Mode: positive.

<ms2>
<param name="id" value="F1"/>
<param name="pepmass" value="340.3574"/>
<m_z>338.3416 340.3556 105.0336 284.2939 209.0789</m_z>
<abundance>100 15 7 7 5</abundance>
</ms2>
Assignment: Ion formula C22H46NO+; adduct and structure open. tR 569 s.

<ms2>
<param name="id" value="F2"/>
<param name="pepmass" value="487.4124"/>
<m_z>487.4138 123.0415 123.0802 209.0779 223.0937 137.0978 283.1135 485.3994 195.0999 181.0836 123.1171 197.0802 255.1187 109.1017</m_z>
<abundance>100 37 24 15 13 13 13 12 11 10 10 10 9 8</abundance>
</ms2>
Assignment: Fragments with one fitting formula: 123.1171 C9H15+, 109.1017 C8H13+. tR 563 s.

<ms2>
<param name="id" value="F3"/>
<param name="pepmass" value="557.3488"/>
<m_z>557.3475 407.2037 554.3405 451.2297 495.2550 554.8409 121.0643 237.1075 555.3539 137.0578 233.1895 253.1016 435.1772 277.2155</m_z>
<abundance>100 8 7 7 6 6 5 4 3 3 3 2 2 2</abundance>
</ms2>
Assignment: Unassigned. tR 455 s.

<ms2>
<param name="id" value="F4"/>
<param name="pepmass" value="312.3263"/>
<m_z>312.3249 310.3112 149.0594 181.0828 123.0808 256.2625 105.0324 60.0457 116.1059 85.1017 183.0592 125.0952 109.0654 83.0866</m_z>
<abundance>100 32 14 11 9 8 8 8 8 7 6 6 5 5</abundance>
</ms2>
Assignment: Tentative composition C20H42NO+. tR 539 s.

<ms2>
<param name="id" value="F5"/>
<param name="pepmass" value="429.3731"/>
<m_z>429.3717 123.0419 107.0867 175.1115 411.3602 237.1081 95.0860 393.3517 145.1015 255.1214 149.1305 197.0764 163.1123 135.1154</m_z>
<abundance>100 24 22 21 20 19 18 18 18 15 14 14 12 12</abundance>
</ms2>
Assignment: Ion formula C29H49O2+; adduct and structure open. tR 562 s.

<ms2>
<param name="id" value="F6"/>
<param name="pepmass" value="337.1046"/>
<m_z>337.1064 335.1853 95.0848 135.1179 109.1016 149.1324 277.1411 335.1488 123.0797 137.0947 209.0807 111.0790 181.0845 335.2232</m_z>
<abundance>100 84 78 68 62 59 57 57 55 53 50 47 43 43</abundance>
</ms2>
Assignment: Tentative composition C18H18NaO5+. tR 593 s.

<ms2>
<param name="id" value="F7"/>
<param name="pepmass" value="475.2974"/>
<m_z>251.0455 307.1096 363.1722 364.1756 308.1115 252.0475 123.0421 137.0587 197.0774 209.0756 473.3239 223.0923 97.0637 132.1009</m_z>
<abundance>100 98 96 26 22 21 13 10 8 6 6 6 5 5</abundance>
<ann>"C12H12O4P+" "C16H20O4P+" "C20H28O4P+" "" "" "" "" "" "" "" "" "" "C6H9O+" ""</ann>
</ms2>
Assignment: C28H44O4P+; most likely C28H43O4P as [M+H]+. No structure assigned. Class: Organic phosphoric acids and derivatives. tR 489 s.
Structure candidates for C28H43O4P [M+H]+, most likely first: bis(2,4-ditert-butylphenyl) hydrogen phosphate, CC(C)(C)c1ccc(OP(=O)(O)Oc2ccc(C(C)(C)C)cc2C(C)(C)C)c(C(C)(C)C)c1 (0.30); bis(2,6-ditert-butylphenyl) hydrogen phosphate, CC(C)(C)c1cccc(C(C)(C)C)c1OP(=O)(O)Oc1c(C(C)(C)C)cccc1C(C)(C)C (0.07); CC(C)(C)CC(C)(C)c1ccc(OP(=O)(O)Oc2ccc(C(C)(C)CC(C)(C)C)cc2)cc1 (0.04); bis(3,5-ditert-butylphenyl) hydrogen phosphate, CC(C)(C)c1cc(OP(=O)(O)Oc2cc(C(C)(C)C)cc(C(C)(C)C)c2)cc(C(C)(C)C)c1 (0.03); other (0.56)

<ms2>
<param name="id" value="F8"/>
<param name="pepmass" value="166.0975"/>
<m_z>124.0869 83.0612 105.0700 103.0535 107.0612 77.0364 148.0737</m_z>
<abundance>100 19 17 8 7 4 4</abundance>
<ann>"C6H10N3+" "C4H7N2+" "" "" "C6H7N2+" "" ""</ann>
</ms2>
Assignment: Tentative composition C8H12N3O+. tR 583 s.

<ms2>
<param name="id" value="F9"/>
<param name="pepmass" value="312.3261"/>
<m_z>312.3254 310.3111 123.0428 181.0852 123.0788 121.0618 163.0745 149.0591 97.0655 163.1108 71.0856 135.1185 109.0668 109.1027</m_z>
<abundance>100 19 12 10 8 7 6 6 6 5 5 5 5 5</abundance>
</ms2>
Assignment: Tentative composition C20H42NO+. This scan alone may not settle the call. tR 571 s.

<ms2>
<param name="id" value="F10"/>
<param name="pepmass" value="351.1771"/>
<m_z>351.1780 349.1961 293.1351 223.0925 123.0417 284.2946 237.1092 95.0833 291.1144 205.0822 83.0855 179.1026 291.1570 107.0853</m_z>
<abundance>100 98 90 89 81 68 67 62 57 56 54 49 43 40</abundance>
<ann>"precursor" "" "C14H22NaO5+" "" "C5H8NaO2+" "" "C11H18NaO4+" "" "" "C10H14NaO3+" "C6H11+" "" "C15H24NaO4+" "C8H11+"</ann>
</ms2>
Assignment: Tentative composition C17H28NaO6+. The call may need more than this one scan. tR 595 s.

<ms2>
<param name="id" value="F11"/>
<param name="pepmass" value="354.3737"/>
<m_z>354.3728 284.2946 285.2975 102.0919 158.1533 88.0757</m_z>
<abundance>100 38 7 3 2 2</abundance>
<ann>"precursor" "C18H38NO+" "" "C5H12NO+" "C9H20NO+" "C4H10NO+"</ann>
</ms2>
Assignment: C23H48NO+; most likely C23H47NO as [M+H]+. No structure assigned. Class: Fatty Acyls. tR 570 s.
Structure candidates for C23H47NO [M+H]+, most likely first: amylamine-C18:0, CCCCCCCCCCCCCCCCCC(=O)NCCCCC (0.30); N-(3-methylbutyl)octadecanamide, CCCCCCCCCCCCCCCCCC(=O)NCCC(C)C (0.14); CCCCCNC(=O)CCCCCCCCCCCCCCC(C)C (in silico) (0.05); CCCCCCCCCCCCCCCCCC(=O)NCC(C)CC (in silico) (0.04); other (0.47)

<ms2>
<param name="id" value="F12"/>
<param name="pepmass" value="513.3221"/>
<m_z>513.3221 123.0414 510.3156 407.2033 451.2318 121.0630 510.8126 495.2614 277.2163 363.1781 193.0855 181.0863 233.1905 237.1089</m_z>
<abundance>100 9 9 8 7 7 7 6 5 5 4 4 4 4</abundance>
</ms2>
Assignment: No confident match or formula. tR 460 s.

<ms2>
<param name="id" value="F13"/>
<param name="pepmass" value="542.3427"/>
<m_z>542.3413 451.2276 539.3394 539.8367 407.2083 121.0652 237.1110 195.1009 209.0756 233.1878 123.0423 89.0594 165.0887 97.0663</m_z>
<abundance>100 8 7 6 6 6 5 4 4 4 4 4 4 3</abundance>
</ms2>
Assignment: Fragments with one fitting formula: 121.0652 C8H9O+, 89.0594 C4H9O2+. Possible markers: 89.0594 (polyethylene glycol unit). tR 471 s.

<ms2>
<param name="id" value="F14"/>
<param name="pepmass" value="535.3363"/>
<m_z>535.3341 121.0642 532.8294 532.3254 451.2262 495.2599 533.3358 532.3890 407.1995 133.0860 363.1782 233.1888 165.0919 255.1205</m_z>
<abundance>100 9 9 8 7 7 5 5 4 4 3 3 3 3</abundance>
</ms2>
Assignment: Fragments with one fitting formula: 165.0919 C10H13O2+. tR 456 s.

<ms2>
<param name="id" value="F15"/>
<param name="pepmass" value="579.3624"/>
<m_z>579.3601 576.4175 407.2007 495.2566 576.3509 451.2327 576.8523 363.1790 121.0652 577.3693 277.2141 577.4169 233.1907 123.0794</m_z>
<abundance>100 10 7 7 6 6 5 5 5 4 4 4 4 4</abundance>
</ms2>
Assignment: Fragments with one fitting formula: 121.0652 C8H9O+. tR 454 s.

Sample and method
Organism or sample type: Homo sapiens
Instrument: maXis
Method: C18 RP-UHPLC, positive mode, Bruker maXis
Clinical group: preterm infant
Material: milk feed
Study: CMI - IPH - The Association Between Milk Feedings in the Preterm Population
